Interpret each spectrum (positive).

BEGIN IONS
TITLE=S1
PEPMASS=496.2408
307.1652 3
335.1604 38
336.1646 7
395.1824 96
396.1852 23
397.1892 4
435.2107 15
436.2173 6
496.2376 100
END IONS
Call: Formula candidates: C21H38NO12+, score 0.15. It comes off at 7.1 min.

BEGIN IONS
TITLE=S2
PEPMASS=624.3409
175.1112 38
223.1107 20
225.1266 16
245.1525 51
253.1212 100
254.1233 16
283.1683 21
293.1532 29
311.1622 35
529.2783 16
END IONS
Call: C32H50NO11+; most likely C32H46O11 as [M+NH4]+. No structure assigned. This scan alone may not settle the call. It comes off at 7.2 min.
Peak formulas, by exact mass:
m/z 175.1112 C12H15O+
m/z 223.1107 C16H15O+
m/z 225.1266 C16H17O+
m/z 245.1525 C16H21O2+
m/z 253.1212 C17H17O2+
m/z 283.1683 C19H23O2+
m/z 293.1532 C20H21O2+
m/z 311.1622 C20H23O3+
m/z 529.2783 C30H41O8+ (C2H9NO3 lost)

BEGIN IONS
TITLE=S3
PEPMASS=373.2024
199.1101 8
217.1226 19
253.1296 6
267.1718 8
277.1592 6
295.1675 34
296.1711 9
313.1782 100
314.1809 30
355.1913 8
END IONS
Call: C22H29O5+; most likely C22H28O5 as [M+H]+. No structure assigned. It comes off at 7.2 min.
Peak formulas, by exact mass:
m/z 199.1101 C14H15O+
m/z 217.1226 C14H17O2+
m/z 267.1718 C19H23O+
m/z 277.1592 C20H21O+ (C2H8O4 lost)
m/z 295.1675 C20H23O2+ (C2H6O3 lost)
m/z 313.1782 C20H25O3+ (C2H4O2 lost)
m/z 355.1913 C22H27O4+ (H2O lost)

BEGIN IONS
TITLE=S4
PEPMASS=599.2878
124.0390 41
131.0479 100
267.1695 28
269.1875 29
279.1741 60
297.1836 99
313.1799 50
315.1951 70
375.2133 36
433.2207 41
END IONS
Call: Best ion formula, uncertain: C33H43O10+. This ion alone may not settle the call. It comes off at 7.3 min.
Peak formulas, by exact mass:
m/z 131.0479 C9H7O+
m/z 269.1875 C19H25O+
m/z 279.1741 C20H23O+
m/z 297.1836 C20H25O2+
m/z 313.1799 C20H25O3+
m/z 315.1951 C20H27O3+
m/z 375.2133 C22H31O5+
m/z 433.2207 C24H33O7+

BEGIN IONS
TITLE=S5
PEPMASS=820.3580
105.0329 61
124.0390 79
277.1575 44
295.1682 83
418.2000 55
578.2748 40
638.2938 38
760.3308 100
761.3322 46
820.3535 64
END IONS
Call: C44H54NO14+; most likely C44H53NO14 as [M+H]+. No structure assigned. It comes off at 7.3 min.
Peak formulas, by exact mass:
m/z 105.0329 C7H5O+
m/z 124.0390 C6H6NO2+
m/z 277.1575 C20H21O+
m/z 295.1682 C20H23O2+
m/z 418.2000 C26H28NO4+
m/z 760.3308 C42H50NO12+ (C2H4O2 lost)
m/z 820.3535 C44H54NO14+ (precursor)

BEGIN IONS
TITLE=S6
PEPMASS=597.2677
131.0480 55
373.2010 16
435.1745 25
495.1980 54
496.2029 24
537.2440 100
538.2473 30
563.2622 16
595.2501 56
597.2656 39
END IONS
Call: C31H42NaO10+; most likely C31H42O10 as [M+Na]+. No structure assigned. This ion alone may not settle the call. It comes off at 7.5 min.
Peak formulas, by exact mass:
m/z 435.1745 C24H28NaO6+
m/z 537.2440 C29H38NaO8+ (C2H4O2 lost)
m/z 597.2656 C31H42NaO10+ (precursor)

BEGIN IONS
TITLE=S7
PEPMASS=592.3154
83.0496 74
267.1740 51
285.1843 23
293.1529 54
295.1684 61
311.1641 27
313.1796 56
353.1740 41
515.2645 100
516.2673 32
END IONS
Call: Composition C31H46NO10+; not identified further. This scan alone may not settle the call. It comes off at 7.5 min.
Peak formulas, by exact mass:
m/z 83.0496 C5H7O+
m/z 267.1740 C19H23O+
m/z 285.1843 C19H25O2+
m/z 293.1529 C20H21O2+
m/z 295.1684 C20H23O2+
m/z 311.1641 C20H23O3+
m/z 313.1796 C20H25O3+
m/z 353.1740 C22H25O4+
m/z 515.2645 C29H39O8+ (C2H7NO2 lost)

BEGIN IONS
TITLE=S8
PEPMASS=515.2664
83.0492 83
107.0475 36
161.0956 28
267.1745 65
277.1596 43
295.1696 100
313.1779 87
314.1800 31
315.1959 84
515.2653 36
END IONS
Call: Best ion formula, uncertain: C29H39O8+. This scan alone may not settle the call. It comes off at 7.5 min.
Peak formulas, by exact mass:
m/z 83.0492 C5H7O+
m/z 107.0475 C7H7O+
m/z 161.0956 C11H13O+
m/z 267.1745 C19H23O+
m/z 277.1596 C20H21O+
m/z 295.1696 C20H23O2+
m/z 313.1779 C20H25O3+
m/z 315.1959 C20H27O3+
m/z 515.2653 C29H39O8+ (precursor)

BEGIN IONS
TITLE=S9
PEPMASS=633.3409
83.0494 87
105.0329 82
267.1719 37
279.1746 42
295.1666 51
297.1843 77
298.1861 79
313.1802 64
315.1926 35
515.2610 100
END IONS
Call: Best ion formula, uncertain: C33H49N2O10+. This ion alone may not settle the call. It comes off at 7.5 min.
Peak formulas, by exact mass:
m/z 83.0494 C5H7O+
m/z 105.0329 C7H5O+
m/z 279.1746 C20H23O+
m/z 297.1843 C20H25O2+
m/z 298.1861 C12H28NO7+
m/z 313.1802 C20H25O3+

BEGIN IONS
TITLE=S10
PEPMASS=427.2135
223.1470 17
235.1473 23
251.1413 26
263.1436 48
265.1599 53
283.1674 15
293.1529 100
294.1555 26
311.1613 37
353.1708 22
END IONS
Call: Probably not a sample metabolite as such: calcium adduct ion, CaC17H39O9+. It comes off at 7.6 min.

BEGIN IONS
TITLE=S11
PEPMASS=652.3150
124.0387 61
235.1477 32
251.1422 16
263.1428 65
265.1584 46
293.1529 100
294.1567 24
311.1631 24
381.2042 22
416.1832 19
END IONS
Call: Best ion formula, uncertain: C36H46NO10+. This scan alone may not settle the call. It comes off at 7.7 min.
Peak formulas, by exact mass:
m/z 124.0387 C6H6NO2+
m/z 235.1477 C18H19+
m/z 251.1422 C18H19O+
m/z 263.1428 C19H19O+
m/z 265.1584 C19H21O+
m/z 293.1529 C20H21O2+
m/z 311.1631 C20H23O3+
m/z 381.2042 C24H29O4+
m/z 416.1832 C26H26NO4+

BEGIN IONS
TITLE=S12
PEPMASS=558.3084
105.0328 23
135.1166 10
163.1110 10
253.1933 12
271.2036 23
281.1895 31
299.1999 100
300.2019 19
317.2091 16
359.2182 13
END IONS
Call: C31H44NO8+; most likely C31H40O8 as [M+NH4]+. No structure assigned. It comes off at 7.7 min.
Peak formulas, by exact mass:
m/z 105.0328 C7H5O+
m/z 135.1166 C10H15+
m/z 163.1110 C11H15O+
m/z 253.1933 C19H25+
m/z 271.2036 C19H27O+
m/z 281.1895 C20H25O+
m/z 299.1999 C20H27O2+
m/z 317.2091 C20H29O3+
m/z 359.2182 C22H31O4+

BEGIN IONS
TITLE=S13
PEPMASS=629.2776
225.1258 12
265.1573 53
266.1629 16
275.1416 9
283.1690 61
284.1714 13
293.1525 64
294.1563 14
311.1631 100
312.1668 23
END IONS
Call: Tentatively Resiniferatoxin, C=C(C)C12CC(C)C34OC(Cc5ccccc5)(OC1C3C=C(COC(=O)Cc1ccc(O)c(OC)c1)CC1(O)C(=O)C(C)=CC14)O2 or a related isomer (C37H40O9, [M+H]+). Class: Prenol lipids. It comes off at 7.8 min.
Chance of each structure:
Resiniferatoxin, C=C(C)C12CC(C)C34OC(Cc5ccccc5)(OC1C3C=C(COC(=O)Cc1ccc(O)c(OC)c1)CC1(O)C(=O)C(C)=CC14)O2 as [M+H]+: 0.16
C=C(C)C1(O)CC(C)C2(O)C(C=C(COC(=O)Cc3ccc(O)c(OC)c3)CC3(O)C(=O)C(C)=CC32)C1OC(=O)Cc1ccccc1 as [M+H-H2O]+: 0.10
Proresiniferatoxin, C=C(C)C1(O)CC(C)C2(O)C(C=C(COC(=O)Cc3cc(O)cc(OC)c3)CC3(O)C(=O)C(C)=CC32)C1OC(=O)Cc1ccccc1 as [M+H-H2O]+: 0.04
C=C(C)C1C(OC(=O)Cc2ccccc2)=CC(C)C2(O)C1C=C(COC(=O)Cc1ccc(O)c(OC)c1)CC1(O)C(=O)C(C)=CC12 as [M+H]+: 0.03
none of these: 0.67
Peak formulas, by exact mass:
m/z 225.1258 C16H17O+
m/z 265.1573 C19H21O+
m/z 275.1416 C20H19O+
m/z 283.1690 C19H23O2+
m/z 293.1525 C20H21O2+
m/z 311.1631 C20H23O3+

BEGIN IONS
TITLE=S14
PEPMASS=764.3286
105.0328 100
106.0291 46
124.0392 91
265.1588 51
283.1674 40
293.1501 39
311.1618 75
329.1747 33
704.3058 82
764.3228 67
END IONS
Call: C39H51NNaO13+; most likely C39H51NO13 as [M+Na]+. No structure assigned. This ion alone may not settle the call. It comes off at 7.9 min.
Peak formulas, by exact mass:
m/z 105.0328 C7H5O+
m/z 106.0291 C6H4NO+
m/z 124.0392 C6H6NO2+

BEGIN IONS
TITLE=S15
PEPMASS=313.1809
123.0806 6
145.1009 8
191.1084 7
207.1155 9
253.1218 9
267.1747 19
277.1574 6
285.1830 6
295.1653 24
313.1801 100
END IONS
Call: Best ion formula, uncertain: C20H25O3+. It comes off at 7.9 min.
Peak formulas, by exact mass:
m/z 123.0806 C8H11O+
m/z 145.1009 C11H13+
m/z 191.1084 C12H15O2+
m/z 207.1155 C16H15+
m/z 253.1218 C17H17O2+ (C3H8O lost)
m/z 267.1747 C19H23O+ (CH2O2 lost)
m/z 277.1574 C20H21O+ (2 H2O lost)
m/z 285.1830 C19H25O2+ (CO lost)
m/z 295.1653 C20H23O2+ (H2O lost)
m/z 313.1801 C20H25O3+ (precursor)

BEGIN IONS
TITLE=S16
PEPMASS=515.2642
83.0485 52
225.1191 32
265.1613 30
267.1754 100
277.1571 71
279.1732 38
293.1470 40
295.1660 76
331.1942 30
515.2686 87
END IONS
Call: Best ion formula, uncertain: C29H39O8+. It comes off at 8.0 min.
Peak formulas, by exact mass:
m/z 83.0485 C5H7O+
m/z 265.1613 C12H25O6+
m/z 267.1754 C19H23O+
m/z 277.1571 C20H21O+
m/z 279.1732 C20H23O+
m/z 295.1660 C20H23O2+
m/z 515.2686 C29H39O8+ (precursor)

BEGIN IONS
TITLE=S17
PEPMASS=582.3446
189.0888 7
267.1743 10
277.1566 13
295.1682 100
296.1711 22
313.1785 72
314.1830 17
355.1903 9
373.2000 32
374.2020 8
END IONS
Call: C34H48NO7+; most likely C34H44O7 as [M+NH4]+. No structure assigned. This scan alone may not settle the call. It comes off at 8.0 min.
Peak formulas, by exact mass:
m/z 189.0888 C12H13O2+
m/z 267.1743 C19H23O+
m/z 277.1566 C20H21O+
m/z 295.1682 C20H23O2+
m/z 313.1785 C20H25O3+
m/z 355.1903 C22H27O4+
m/z 373.2000 C22H29O5+

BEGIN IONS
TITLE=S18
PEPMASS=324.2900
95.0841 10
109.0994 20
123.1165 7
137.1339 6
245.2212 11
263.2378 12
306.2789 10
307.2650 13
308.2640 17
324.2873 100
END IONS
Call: C20H38NO2+; most likely C20H37NO2 as [M+H]+. No structure assigned. It comes off at 8.2 min.

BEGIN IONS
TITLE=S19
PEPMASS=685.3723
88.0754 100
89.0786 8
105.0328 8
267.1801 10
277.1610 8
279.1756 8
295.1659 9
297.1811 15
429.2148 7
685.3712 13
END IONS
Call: Best ion formula, uncertain: C37H53N2O10+. This ion alone may not settle the call. It comes off at 8.2 min.
Peak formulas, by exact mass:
m/z 88.0754 C4H10NO+
m/z 105.0328 C7H5O+
m/z 267.1801 C12H27O6+
m/z 279.1756 C20H23O+
m/z 685.3712 C37H53N2O10+ (precursor)

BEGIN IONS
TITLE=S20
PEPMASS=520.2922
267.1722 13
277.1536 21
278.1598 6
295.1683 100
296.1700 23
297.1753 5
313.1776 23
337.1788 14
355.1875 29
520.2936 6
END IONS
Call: Best ion formula, uncertain: C28H42NO8+. It comes off at 8.3 min.
Peak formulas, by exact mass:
m/z 267.1722 C19H23O+
m/z 295.1683 C20H23O2+
m/z 313.1776 C20H25O3+
m/z 355.1875 C22H27O4+
m/z 520.2936 C28H42NO8+ (precursor)

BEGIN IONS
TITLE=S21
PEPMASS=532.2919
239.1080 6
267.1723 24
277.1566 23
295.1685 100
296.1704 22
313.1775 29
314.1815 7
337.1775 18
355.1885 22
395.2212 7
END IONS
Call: C29H42NO8+; most likely C29H38O8 as [M+NH4]+. No structure assigned. This scan alone may not settle the call. It comes off at 8.4 min.
Peak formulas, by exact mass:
m/z 239.1080 C16H15O2+
m/z 267.1723 C19H23O+
m/z 277.1566 C20H21O+
m/z 295.1685 C20H23O2+
m/z 313.1775 C20H25O3+
m/z 337.1775 C22H25O3+
m/z 355.1885 C22H27O4+
m/z 395.2212 C25H31O4+

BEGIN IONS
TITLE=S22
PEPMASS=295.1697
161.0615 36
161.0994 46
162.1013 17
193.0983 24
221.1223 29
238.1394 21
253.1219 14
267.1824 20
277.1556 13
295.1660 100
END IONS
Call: Best ion formula, uncertain: C20H23O2+. This scan alone may not settle the call. Much of the strong signal is not assigned to this ion. It comes off at 8.5 min.

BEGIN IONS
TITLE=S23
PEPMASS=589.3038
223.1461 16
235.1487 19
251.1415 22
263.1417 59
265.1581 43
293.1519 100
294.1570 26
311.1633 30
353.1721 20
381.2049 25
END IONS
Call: Best ion formula, uncertain: C32H45O10+. This ion alone may not settle the call. It comes off at 8.5 min.
Peak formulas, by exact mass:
m/z 223.1461 C17H19+
m/z 235.1487 C18H19+
m/z 251.1415 C18H19O+
m/z 263.1417 C19H19O+
m/z 265.1581 C19H21O+
m/z 293.1519 C20H21O2+
m/z 311.1633 C20H23O3+
m/z 353.1721 C22H25O4+
m/z 381.2049 C24H29O4+

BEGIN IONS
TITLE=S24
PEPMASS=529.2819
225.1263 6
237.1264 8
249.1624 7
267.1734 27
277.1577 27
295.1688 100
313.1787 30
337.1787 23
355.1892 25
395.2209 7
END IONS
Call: Best ion formula, uncertain: C30H41O8+. This ion alone may not settle the call. It comes off at 8.5 min.
Peak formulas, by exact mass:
m/z 225.1263 C16H17O+
m/z 237.1264 C17H17O+
m/z 249.1624 C19H21+
m/z 267.1734 C19H23O+
m/z 277.1577 C20H21O+
m/z 295.1688 C20H23O2+
m/z 313.1787 C20H25O3+
m/z 337.1787 C22H25O3+
m/z 355.1892 C22H27O4+
m/z 395.2209 C25H31O4+

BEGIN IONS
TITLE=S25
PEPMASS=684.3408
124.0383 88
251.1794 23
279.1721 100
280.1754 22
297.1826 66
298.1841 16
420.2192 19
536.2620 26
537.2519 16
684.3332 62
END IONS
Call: C37H50NO11+; most likely C37H49NO11 as [M+H]+. No structure assigned. It comes off at 8.6 min.
Peak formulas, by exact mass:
m/z 124.0383 C6H6NO2+
m/z 251.1794 C19H23+
m/z 279.1721 C20H23O+
m/z 297.1826 C20H25O2+
m/z 536.2620 C31H38NO7+
m/z 537.2519 C31H37O8+
m/z 684.3332 C37H50NO11+ (precursor)

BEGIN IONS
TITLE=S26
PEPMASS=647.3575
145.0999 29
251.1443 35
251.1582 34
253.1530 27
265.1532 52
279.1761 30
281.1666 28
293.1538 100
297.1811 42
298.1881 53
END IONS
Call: Best ion formula, uncertain: C34H51N2O10+. This ion alone may not settle the call. It comes off at 8.6 min.
Peak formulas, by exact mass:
m/z 145.0999 C11H13+
m/z 251.1443 C18H19O+
m/z 251.1582 C10H23N2O5+
m/z 253.1530 C13H21N2O3+
m/z 265.1532 C14H21N2O3+
m/z 279.1761 C20H23O+
m/z 281.1666 C18H21N2O+
m/z 293.1538 C20H21O2+

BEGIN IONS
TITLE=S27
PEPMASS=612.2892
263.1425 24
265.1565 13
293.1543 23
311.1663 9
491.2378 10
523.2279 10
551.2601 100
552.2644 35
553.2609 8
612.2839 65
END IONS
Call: C32H44NaO10+; most likely C32H44O10 as [M+Na]+. No structure assigned. The selected precursor is its M+1 isotope peak. It comes off at 8.6 min.

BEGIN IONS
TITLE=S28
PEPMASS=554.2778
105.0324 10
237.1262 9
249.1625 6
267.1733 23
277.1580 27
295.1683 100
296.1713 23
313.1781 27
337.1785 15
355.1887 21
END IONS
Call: C31H40NO8+; most likely C31H36O8 as [M+NH4]+. No structure assigned. Class: Prenol lipids. It comes off at 8.7 min.
Peak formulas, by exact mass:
m/z 105.0324 C7H5O+
m/z 237.1262 C17H17O+
m/z 249.1625 C19H21+
m/z 267.1733 C19H23O+
m/z 277.1580 C20H21O+
m/z 295.1683 C20H23O2+
m/z 313.1781 C20H25O3+
m/z 337.1785 C22H25O3+
m/z 355.1887 C22H27O4+

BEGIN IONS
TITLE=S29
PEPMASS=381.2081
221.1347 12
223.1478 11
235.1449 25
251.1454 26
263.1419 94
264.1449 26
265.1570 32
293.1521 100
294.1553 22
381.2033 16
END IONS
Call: Best ion formula, uncertain: C24H29O4+. It comes off at 8.7 min.
Peak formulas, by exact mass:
m/z 221.1347 C17H17+
m/z 223.1478 C17H19+
m/z 235.1449 C18H19+
m/z 251.1454 C18H19O+
m/z 263.1419 C19H19O+
m/z 265.1570 C19H21O+
m/z 293.1521 C20H21O2+ (C4H8O2 lost)
m/z 381.2033 C24H29O4+ (precursor)

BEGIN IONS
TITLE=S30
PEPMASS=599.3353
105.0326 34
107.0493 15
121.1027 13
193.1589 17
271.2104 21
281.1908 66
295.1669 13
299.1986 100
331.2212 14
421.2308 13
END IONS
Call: Best ion formula, uncertain: C33H47N2O8+. This ion alone may not settle the call. It comes off at 8.8 min.
Peak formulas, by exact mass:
m/z 105.0326 C7H5O+
m/z 107.0493 C7H7O+
m/z 121.1027 C9H13+
m/z 193.1589 C13H21O+
m/z 281.1908 C20H25O+
m/z 331.2212 C16H31N2O5+
m/z 421.2308 C22H33N2O6+

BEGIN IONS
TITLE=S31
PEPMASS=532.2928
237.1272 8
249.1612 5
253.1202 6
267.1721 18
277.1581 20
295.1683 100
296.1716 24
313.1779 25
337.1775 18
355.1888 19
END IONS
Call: C29H42NO8+; most likely C29H38O8 as [M+NH4]+. No structure assigned. Class: Prenol lipids. This scan alone may not settle the call. It comes off at 8.8 min.
Peak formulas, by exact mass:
m/z 237.1272 C17H17O+
m/z 249.1612 C19H21+
m/z 253.1202 C17H17O2+
m/z 267.1721 C19H23O+
m/z 277.1581 C20H21O+
m/z 295.1683 C20H23O2+
m/z 313.1779 C20H25O3+
m/z 337.1775 C22H25O3+
m/z 355.1888 C22H27O4+

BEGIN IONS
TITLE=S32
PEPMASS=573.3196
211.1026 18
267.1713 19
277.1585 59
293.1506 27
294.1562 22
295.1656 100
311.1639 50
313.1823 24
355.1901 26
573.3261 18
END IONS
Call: Best ion formula, uncertain: C31H45N2O8+. This ion alone may not settle the call. It comes off at 8.8 min.
Peak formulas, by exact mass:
m/z 277.1585 C20H21O+
m/z 294.1562 C12H24NO7+
m/z 311.1639 C20H23O3+
m/z 355.1901 C22H27O4+

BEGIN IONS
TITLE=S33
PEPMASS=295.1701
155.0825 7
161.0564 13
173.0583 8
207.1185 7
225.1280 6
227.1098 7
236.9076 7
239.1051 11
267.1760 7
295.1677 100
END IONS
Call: Best ion formula, uncertain: C20H23O2+. This scan alone may not settle the call. It comes off at 8.9 min.

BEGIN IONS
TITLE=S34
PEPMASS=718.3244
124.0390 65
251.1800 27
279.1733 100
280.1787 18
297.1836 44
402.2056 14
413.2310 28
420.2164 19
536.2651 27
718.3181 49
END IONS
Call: C40H48NO11+; most likely C40H47NO11 as [M+H]+. No structure assigned. It comes off at 8.9 min.
Peak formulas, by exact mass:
m/z 124.0390 C6H6NO2+
m/z 251.1800 C19H23+
m/z 279.1733 C20H23O+
m/z 297.1836 C20H25O2+
m/z 402.2056 C26H28NO3+
m/z 413.2310 C25H33O5+
m/z 420.2164 C26H30NO4+
m/z 536.2651 C31H38NO7+
m/z 718.3181 C40H48NO11+ (precursor)

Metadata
Acquired on: Maxis II q-TOF
Study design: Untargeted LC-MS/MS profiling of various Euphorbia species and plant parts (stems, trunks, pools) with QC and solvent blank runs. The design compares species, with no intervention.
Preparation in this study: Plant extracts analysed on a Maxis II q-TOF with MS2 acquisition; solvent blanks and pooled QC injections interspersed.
Run type: pooled QC
Data set: Various plant parts
